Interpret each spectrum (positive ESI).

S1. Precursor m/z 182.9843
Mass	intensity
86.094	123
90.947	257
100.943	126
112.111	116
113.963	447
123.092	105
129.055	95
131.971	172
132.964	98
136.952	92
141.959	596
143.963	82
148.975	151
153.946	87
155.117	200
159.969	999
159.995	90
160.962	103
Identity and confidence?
Reads as inorganic or metal-containing ion. This scan alone may not settle the call. Elutes at 10.9 min.

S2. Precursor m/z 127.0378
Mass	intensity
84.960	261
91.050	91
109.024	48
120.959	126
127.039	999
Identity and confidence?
Tentative composition C6H7O3+. This scan alone may not settle the call. Elutes at 10.9 min.

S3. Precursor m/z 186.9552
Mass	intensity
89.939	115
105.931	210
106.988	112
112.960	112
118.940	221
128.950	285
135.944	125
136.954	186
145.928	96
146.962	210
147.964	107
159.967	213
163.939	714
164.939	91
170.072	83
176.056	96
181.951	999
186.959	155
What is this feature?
Reads as inorganic or metal-containing ion. This scan alone may not settle the call. Elutes at 10.4 min.

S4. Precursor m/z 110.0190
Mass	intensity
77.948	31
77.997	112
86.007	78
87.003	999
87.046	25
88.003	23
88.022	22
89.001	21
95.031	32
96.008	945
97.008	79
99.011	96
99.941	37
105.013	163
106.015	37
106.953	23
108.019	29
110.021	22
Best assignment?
Reads as magnesium adduct ion (MgC2H7O2Na+). Elutes at 10.5 min.

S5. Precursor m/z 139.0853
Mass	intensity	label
94.062	81
109.073	117
110.079	46
111.092	68	C6H11N2+ (loss of CO)
113.965	87
116.964	52
120.042	79
121.075	586	C7H9N2+ (loss of H2O)
124.015	76
128.021	138
134.978	57
139.085	999	C7H11N2O+ (precursor)
Identity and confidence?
C7H11N2O+; most likely C7H10N2O as [M+H]+. No structure assigned. This scan alone may not settle the call. Elutes at 10.4 min.
Candidates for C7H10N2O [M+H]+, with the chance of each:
- (3,4-diaminophenyl)methanol, Nc1ccc(CO)cc1N 10%
- (5-cyclopropyl-1H-imidazol-2-yl)methanol, OCc1ncc(C2CC2)[nH]1 7%
- (5,6-dimethylpyrazin-2-yl)methanol, Cc1ncc(CO)nc1C 3%
- something else 80%

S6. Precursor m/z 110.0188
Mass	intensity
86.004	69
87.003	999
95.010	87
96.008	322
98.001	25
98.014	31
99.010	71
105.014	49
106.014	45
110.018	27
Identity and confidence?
Reads as magnesium adduct ion (MgC2H7O2Na+). Elutes at 10.4 min.

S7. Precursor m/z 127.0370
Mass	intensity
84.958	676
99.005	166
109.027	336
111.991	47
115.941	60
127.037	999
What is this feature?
Reads as inorganic or metal-containing ion. This scan alone may not settle the call. Elutes at 10.9 min.

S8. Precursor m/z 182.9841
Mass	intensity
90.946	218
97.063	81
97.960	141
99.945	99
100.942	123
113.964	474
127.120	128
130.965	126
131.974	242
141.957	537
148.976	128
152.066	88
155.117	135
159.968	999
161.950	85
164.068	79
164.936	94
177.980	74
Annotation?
Reads as inorganic or metal-containing ion. This scan alone may not settle the call. Elutes at 10.9 min.

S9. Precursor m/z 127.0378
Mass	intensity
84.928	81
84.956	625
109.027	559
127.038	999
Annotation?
Tentative composition C6H7O3+. This scan alone may not settle the call. Elutes at 10.9 min.

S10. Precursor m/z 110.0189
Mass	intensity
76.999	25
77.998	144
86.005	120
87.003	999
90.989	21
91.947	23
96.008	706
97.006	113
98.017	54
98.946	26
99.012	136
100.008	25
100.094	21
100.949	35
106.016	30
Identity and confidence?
Reads as magnesium adduct ion (MgC2H7O2Na+). Elutes at 10.4 min.

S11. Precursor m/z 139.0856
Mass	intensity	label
84.957	35
96.066	71
97.027	78
99.926	36
108.068	26
109.071	55
115.996	38
121.049	29
121.075	479	C7H9N2+ (loss of H2O)
129.924	28
135.032	45
135.966	66
139.085	999	C7H11N2O+ (precursor)
Best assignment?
C7H11N2O+; most likely C7H10N2O as [M+H]+. No structure assigned. This scan alone may not settle the call. Elutes at 10.4 min.
Candidates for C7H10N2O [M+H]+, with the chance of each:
- 2-(3-methylpyrazin-2-yl)ethanol, Cc1nccnc1CCO 27%
- 2-(6-methylpyrazin-2-yl)ethanol, Cc1cncc(CCO)n1 19%
- 2-(5-methylpyrazin-2-yl)ethanol, Cc1cnc(CCO)cn1 4%
- 3-(2-methyl-1H-imidazol-5-yl)prop-2-en-1-ol, Cc1ncc(C=CCO)[nH]1 3%
- something else 47%

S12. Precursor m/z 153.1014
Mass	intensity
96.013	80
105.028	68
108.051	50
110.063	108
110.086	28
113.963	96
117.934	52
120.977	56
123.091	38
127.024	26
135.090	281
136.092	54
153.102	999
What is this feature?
Ion formula C8H13N2O+; adduct and structure open. This scan alone may not settle the call. Elutes at 11.0 min.

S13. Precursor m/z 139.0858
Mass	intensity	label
88.946	38
94.064	35	C6H8N+ (loss of CH3NO)
105.953	30
109.074	168	C6H9N2+ (loss of CH2O)
110.076	63
115.965	20
120.964	16
121.076	271	C7H9N2+ (loss of H2O)
122.080	26
126.954	41
139.085	999	C7H11N2O+ (precursor)
Best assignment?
C7H11N2O+; most likely C7H10N2O as [M+H]+. No structure assigned. This scan alone may not settle the call. Elutes at 11.0 min.
Candidates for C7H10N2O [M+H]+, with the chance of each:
- 3-(2-methyl-1H-imidazol-5-yl)prop-2-en-1-ol, Cc1ncc(C=CCO)[nH]1 7%
- 3-(5-methyl-1H-imidazol-4-yl)prop-2-en-1-ol, Cc1[nH]cnc1C=CCO 6%
- something else 87%

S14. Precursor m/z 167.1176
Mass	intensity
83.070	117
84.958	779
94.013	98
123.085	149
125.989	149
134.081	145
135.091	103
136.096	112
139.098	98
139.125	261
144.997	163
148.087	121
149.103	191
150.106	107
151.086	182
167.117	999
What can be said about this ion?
Tentative composition C9H15N2O+. This scan alone may not settle the call. Elutes at 10.8 min.

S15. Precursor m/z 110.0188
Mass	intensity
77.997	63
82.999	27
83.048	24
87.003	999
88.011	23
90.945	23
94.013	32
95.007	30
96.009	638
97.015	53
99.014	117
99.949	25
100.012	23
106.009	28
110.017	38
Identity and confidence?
Reads as magnesium adduct ion (MgC2H7O2Na+). Elutes at 10.4 min.

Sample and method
Acquired on: maXis 4G
This injection: run type: blank
Title: AMG Bloom Attack
MassIVE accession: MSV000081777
